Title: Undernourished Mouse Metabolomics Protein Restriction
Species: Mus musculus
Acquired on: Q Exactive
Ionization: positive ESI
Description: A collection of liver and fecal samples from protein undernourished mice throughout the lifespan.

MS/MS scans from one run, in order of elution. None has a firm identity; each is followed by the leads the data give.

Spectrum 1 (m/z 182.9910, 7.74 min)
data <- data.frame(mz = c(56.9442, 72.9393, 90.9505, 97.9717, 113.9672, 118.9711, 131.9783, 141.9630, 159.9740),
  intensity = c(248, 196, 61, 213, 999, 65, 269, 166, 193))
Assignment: Likely inorganic or metal-containing ion. (p = 0.80)

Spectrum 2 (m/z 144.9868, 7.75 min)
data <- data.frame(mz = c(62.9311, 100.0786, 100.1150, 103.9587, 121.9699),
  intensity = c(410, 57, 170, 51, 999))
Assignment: Likely inorganic or metal-containing ion. (p = 0.80)

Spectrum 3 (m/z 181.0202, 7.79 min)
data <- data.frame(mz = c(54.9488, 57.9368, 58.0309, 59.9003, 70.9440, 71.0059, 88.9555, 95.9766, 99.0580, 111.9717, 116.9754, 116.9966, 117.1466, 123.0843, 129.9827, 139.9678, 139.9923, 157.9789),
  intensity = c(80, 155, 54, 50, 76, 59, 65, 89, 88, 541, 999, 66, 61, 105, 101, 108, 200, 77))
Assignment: Likely inorganic or metal-containing ion. (p = 0.80)

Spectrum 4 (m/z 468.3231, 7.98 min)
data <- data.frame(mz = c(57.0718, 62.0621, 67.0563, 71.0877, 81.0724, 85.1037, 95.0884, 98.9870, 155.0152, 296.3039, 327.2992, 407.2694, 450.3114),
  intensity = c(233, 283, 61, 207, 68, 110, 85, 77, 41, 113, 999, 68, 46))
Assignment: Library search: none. Ranked ion formulas (unconfirmed): C28H42N3O3+ 0.13.

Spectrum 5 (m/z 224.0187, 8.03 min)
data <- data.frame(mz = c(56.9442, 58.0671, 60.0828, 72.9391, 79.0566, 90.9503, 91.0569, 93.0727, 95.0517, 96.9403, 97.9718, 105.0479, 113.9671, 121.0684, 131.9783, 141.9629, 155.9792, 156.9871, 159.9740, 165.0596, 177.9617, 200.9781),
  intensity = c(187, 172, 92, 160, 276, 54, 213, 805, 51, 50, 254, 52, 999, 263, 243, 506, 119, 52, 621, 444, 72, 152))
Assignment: Ion formula probably C10H10NOS2+. The call may need more than this one scan. Some main peaks are unassigned, so the spectrum may be mixed.

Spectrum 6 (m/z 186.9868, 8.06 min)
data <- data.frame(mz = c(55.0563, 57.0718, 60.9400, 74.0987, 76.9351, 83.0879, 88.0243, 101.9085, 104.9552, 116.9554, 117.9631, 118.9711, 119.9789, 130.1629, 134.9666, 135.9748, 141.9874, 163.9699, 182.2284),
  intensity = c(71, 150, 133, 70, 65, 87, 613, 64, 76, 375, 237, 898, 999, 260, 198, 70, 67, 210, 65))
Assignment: Likely inorganic or metal-containing ion. (p = 0.80)

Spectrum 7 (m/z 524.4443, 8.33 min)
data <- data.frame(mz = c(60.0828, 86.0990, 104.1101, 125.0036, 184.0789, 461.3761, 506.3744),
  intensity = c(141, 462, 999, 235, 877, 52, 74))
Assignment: Ion formula probably C33H59NNaO2+. Another ion of the same compound would help confirm this. Some main peaks are unassigned, so the spectrum may be mixed.

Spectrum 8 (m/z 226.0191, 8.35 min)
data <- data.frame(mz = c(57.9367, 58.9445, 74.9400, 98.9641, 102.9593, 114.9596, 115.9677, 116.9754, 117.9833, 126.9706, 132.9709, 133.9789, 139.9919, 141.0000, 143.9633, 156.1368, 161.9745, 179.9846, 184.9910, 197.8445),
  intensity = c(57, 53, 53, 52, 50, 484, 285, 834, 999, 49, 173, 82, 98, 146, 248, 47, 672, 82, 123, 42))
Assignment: Likely inorganic or metal-containing ion. (p = 0.80)

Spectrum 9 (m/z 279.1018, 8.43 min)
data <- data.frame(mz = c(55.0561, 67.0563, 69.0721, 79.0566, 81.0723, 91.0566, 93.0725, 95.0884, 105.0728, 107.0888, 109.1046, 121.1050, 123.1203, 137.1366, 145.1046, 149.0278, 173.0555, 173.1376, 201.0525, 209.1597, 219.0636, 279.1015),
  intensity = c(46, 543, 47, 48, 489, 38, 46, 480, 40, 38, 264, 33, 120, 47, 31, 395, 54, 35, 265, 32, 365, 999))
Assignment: Ion formula probably C18H15O3+. This scan alone may not settle the call. Some main peaks are unassigned, so the spectrum may be mixed.

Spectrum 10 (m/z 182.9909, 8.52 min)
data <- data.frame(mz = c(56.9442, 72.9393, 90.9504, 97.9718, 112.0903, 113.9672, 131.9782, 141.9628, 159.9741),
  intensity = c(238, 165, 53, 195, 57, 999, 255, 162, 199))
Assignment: Likely inorganic or metal-containing ion. (p = 0.80)

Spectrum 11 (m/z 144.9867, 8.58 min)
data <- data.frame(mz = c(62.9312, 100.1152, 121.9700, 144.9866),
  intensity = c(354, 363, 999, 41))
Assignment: Likely inorganic or metal-containing ion. (p = 0.80)

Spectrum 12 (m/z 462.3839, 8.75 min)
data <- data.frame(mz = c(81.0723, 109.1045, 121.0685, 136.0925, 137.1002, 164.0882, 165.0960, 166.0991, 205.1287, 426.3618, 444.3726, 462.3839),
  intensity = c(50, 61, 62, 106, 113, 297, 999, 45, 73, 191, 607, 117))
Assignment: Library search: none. No formula scored well. Losses from the precursor: H2O to 444.3726, 2 H2O to 426.3618.

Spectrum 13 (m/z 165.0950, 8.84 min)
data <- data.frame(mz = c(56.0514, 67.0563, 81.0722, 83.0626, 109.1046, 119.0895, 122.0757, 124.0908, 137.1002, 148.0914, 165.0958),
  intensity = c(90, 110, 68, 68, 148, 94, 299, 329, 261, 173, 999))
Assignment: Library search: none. No formula scored well. Losses from the precursor: CO to 137.1002, CH2O2 to 119.0895.

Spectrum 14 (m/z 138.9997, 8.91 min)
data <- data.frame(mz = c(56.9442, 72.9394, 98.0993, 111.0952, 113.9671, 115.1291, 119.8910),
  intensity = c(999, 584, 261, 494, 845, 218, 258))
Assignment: Likely inorganic or metal-containing ion. (p = 0.80)

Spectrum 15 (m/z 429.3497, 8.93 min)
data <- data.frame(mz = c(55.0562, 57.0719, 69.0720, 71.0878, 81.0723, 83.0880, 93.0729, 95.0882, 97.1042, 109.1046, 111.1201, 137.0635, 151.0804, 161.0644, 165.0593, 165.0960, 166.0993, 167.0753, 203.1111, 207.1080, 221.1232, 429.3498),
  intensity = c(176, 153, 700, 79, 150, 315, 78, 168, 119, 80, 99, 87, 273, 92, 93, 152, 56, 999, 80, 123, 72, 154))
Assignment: Ion formula probably C30H46Na+. Another ion of the same compound would help confirm this. Some main peaks are unassigned, so the spectrum may be mixed.

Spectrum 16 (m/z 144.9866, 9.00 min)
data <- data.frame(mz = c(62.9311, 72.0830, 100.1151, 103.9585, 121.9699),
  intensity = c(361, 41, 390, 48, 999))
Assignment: Likely inorganic or metal-containing ion. (p = 0.80)

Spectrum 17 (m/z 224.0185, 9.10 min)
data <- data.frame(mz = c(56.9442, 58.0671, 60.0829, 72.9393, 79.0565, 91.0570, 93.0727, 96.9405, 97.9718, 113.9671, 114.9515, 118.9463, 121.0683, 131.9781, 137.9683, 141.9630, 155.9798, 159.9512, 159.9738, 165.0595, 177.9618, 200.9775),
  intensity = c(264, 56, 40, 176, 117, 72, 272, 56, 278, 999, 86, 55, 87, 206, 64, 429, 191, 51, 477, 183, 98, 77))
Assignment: Likely inorganic or metal-containing ion. This scan alone may not settle the call. (p = 0.78)

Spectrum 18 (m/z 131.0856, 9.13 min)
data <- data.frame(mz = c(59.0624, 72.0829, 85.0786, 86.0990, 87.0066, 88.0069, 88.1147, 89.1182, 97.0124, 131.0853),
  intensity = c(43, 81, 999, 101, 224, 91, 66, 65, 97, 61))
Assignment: Ion formula probably C10H11+. May be an in-source fragment.

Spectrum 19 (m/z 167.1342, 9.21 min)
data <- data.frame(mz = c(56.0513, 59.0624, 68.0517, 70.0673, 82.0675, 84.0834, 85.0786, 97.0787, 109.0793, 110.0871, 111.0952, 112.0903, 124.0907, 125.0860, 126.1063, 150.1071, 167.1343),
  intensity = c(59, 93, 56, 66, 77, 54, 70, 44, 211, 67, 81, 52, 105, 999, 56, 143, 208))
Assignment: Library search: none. No formula scored well. Losses from the precursor: NH3 to 150.1071, C3H6 to 125.0860.

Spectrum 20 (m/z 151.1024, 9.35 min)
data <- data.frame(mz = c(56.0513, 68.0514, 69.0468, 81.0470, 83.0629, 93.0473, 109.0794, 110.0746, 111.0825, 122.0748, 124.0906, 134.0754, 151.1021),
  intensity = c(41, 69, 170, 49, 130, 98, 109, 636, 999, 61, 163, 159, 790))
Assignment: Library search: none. No formula scored well. Losses from the precursor: NH3 to 134.0754, HCN to 124.0906.

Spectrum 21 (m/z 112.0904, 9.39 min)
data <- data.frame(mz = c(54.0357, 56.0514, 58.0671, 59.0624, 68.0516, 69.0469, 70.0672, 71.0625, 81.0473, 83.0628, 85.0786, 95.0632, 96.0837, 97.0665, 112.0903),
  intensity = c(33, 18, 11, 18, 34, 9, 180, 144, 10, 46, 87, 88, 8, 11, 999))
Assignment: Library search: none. No formula scored well. Losses from the precursor: NH3 to 95.0632, HCN to 85.0786.

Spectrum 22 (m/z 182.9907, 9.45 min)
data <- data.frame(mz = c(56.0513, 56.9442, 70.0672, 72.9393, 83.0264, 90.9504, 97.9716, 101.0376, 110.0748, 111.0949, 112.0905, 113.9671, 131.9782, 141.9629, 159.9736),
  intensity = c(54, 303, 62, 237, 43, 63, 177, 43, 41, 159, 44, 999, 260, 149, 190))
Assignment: Likely inorganic or metal-containing ion. (p = 0.80)
